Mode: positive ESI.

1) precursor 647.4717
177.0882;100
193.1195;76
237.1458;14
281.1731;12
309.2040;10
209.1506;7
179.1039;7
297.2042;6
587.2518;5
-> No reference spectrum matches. Candidate ion formulas, none certain: C33H68NaO10+ 0.17. Observed at 495 s.

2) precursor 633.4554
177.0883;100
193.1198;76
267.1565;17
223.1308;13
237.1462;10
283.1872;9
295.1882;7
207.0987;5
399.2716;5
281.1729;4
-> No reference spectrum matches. Candidate ion formulas, none certain: C32H66NaO10+ 0.21. Observed at 472 s.

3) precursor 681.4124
681.4121;100 "precursor"
645.2489;14
643.2495;12
603.3839;8
527.3160;8
589.3534;5
621.3936;4
663.4001;4 "C42H56NaO5+ loss of H2O"
449.2799;4 "C31H38NaO+"
109.1012;4 "C8H13+"
467.2900;3 "C31H40NaO2+"
663.5070;3
357.4425;3
79.9244;3
-> The ion is C42H58NaO6+. Likely class: Prenol lipids. A better scan would help confirm this. Estimated probability 0.97. Observed at 426 s.

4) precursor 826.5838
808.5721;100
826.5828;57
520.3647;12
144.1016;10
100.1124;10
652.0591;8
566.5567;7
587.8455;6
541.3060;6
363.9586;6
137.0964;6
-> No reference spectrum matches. No confident formula. Mass differences fit H2O to 808.5721. Low-mass fragments fit 137.0964 C9H13O+, 100.1124 C6H14N+. Observed at 459 s.

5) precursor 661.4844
179.1041;100
193.1197;46
163.0727;38
177.0889;27
195.1357;14 "C10H20NaO2+"
311.2187;10 "C16H32NaO4+"
295.1888;8
294.2994;4
-> Best ion formula, uncertain: C34H70NaO10+. This ion alone may not settle the call. Estimated probability 0.54. Observed at 479 s.

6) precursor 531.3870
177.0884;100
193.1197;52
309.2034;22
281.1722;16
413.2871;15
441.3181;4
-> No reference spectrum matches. No confident formula. Observed at 451 s.

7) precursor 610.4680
575.4302;100 "C35H59O6+ loss of H2O + NH3"
325.2370;81 "C19H33O4+"
155.1066;76 "C9H15O2+"
251.2007;45 "C16H27O2+"
95.0855;34 "C7H11+"
223.2056;30 "C15H27O+"
141.1273;30 "C9H17O+"
113.0960;28 "C7H13O+"
81.0699;26 "C6H9+"
141.0908;25 "C8H13O2+"
85.1014;21 "C6H13+"
109.1013;19 "C8H13+"
121.1014;15 "C9H13+"
123.1170;13 "C9H15+"
125.0960;13 "C8H13O+"
233.1900;12 "C16H25O+"
135.1170;12 "C10H15+"
107.0855;11 "C8H11+"
99.0804;11 "C6H11O+"
269.2120;10 "C16H29O3+"
93.0701;8 "C7H9+"
139.1118;8 "C9H15O+"
-> Best ion formula, uncertain: C35H64NO7+. Observed at 489 s.

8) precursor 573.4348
251.1617;100
179.1040;64
177.0885;38
163.0728;37
383.2764;34 "C20H40NaO5+"
267.1931;26 "C14H28NaO3+"
193.1197;12
223.1307;9
195.1354;6 "C10H20NaO2+"
295.1865;5
-> Best ion formula, uncertain: C30H62NaO8+. This ion alone may not settle the call. Estimated probability 0.63. Observed at 482 s.

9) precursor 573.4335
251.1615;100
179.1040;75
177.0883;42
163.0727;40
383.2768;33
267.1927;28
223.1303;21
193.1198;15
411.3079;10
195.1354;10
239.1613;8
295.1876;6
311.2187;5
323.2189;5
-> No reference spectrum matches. Candidate ion formulas, none certain: C30H62NaO8+ 0.29. Observed at 487 s.

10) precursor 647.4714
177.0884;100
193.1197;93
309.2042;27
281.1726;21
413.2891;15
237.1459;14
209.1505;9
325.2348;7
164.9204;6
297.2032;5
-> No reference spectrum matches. Candidate ion formulas, none certain: C33H68NaO10+ 0.33. Observed at 505 s.

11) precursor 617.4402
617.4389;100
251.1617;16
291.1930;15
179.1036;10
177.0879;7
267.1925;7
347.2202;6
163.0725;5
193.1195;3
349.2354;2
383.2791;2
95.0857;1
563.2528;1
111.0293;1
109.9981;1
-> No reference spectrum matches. Candidate ion formulas, none certain: C35H62NaO7+ 0.18. Low-mass fragments fit 95.0857 C7H11+. Observed at 472 s.

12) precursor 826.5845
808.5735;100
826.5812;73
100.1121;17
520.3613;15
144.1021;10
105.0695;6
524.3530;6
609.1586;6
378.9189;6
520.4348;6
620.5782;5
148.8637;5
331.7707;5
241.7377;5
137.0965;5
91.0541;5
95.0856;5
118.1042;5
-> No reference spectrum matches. No confident formula. Mass differences fit H2O to 808.5735. Low-mass fragments fit 144.1021 C7H14NO2+, 137.0965 C9H13O+, 105.0695 C8H9+, 100.1121 C6H14N+. Observed at 448 s.

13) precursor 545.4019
177.0883;100 "C7H9N6+"
193.1196;66 "C8H13N6+"
309.2034;17 "C13H29N2O6+"
427.3011;12 "C20H39N6O4+"
295.1878;12
399.2716;6 "C18H35N6O4+"
223.1301;6
267.1563;4
-> Best ion formula, uncertain: C26H53N6O6+. Estimated probability 0.54. Observed at 498 s.

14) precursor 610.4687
575.4307;100 "C35H59O6+ loss of H2O + NH3"
325.2372;83 "C19H33O4+"
205.1946;33 "C15H25+"
121.1010;33 "C9H13+"
135.1168;31 "C10H15+"
155.1066;28 "C9H15O2+"
251.2004;27 "C16H27O2+"
109.1014;24 "C8H13+"
95.0854;22 "C7H11+"
81.0701;19 "C6H9+"
93.0698;19 "C7H9+"
125.0961;18 "C8H13O+"
107.0855;16 "C8H11+"
149.1328;16 "C11H17+"
233.1899;14 "C16H25O+"
123.1171;14 "C9H15+"
139.1118;13 "C9H15O+"
79.0545;12 "C6H7+"
223.2056;9 "C15H27O+"
141.1281;9 "C9H17O+"
269.2116;8 "C16H29O3+"
97.1012;8 "C7H13+"
-> Best ion formula, uncertain: C35H64NO7+. Observed at 501 s.

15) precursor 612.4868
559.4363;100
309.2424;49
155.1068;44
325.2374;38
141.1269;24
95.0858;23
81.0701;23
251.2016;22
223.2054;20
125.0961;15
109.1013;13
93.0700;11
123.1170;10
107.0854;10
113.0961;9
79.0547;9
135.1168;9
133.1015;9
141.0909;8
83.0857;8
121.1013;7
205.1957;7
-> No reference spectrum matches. Candidate ion formulas, none certain: C35H66NO7+ 0.25. Low-mass fragments fit 155.1068 C9H15O2+, 135.1168 C10H15+, 133.1015 C10H13+, 125.0961 C8H13O+, 123.1170 C9H15+, 121.1013 C9H13+, 109.1013 C8H13+, 107.0854 C8H11+, 95.0858 C7H11+, 93.0700 C7H9+, 83.0857 C6H11+, 81.0701 C6H9+, 79.0547 C6H7+. Observed at 475 s.

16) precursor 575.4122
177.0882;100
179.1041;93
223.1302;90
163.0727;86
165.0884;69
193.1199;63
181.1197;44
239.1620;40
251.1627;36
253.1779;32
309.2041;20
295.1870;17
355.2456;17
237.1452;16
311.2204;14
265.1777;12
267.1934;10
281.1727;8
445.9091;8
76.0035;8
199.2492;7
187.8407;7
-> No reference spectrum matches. No confident formula. Observed at 429 s.

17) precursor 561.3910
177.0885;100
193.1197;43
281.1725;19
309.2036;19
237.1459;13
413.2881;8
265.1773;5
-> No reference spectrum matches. Candidate ion formulas, none certain: C27H58N2NaO6S+ 0.10. Observed at 456 s.

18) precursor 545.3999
177.0883;100 "C7H9N6+"
193.1196;64 "C8H13N6+"
399.2718;14 "C18H35N6O4+"
267.1579;9
337.2350;8 "C15H33N2O6+"
427.3017;7 "C20H39N6O4+"
295.1882;6 "C13H23N6O2+"
309.2019;6 "C13H29N2O6+"
281.1723;5
-> Best ion formula, uncertain: C26H53N6O6+. Estimated probability 0.54. Observed at 501 s.

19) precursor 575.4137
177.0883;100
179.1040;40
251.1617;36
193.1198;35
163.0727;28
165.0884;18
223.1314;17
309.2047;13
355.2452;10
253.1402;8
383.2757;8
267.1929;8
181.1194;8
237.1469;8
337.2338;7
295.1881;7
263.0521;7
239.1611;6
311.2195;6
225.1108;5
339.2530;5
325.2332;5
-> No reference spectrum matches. No confident formula. Observed at 423 s.

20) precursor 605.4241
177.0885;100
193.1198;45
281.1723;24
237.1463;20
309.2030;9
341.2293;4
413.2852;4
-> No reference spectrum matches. Candidate ion formulas, none certain: C30H62NaO10+ 0.17. Observed at 441 s.

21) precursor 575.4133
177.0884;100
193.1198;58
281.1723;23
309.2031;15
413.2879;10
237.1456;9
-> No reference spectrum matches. No confident formula. Observed at 446 s.

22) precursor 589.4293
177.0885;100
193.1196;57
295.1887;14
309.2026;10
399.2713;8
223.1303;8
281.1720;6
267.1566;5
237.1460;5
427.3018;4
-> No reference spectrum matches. No confident formula. Observed at 480 s.

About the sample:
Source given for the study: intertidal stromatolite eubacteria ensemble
Acquired on: Q Exactive
Preparation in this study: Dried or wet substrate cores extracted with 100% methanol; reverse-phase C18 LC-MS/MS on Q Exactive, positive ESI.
Study design: Stromatolite substrate cores from an intertidal barrage pool were sampled in triplicate at flagged sites over two days, with a few samples from a second site. The study profiles metabolites by depth in the core and by pool region, paired with water DOM samples.
Run details: material: stromatolite substrate core; method: C18 reverse phase, positive ESI, Q Exactive; core depth: top; extract: methanol (100%)
Study: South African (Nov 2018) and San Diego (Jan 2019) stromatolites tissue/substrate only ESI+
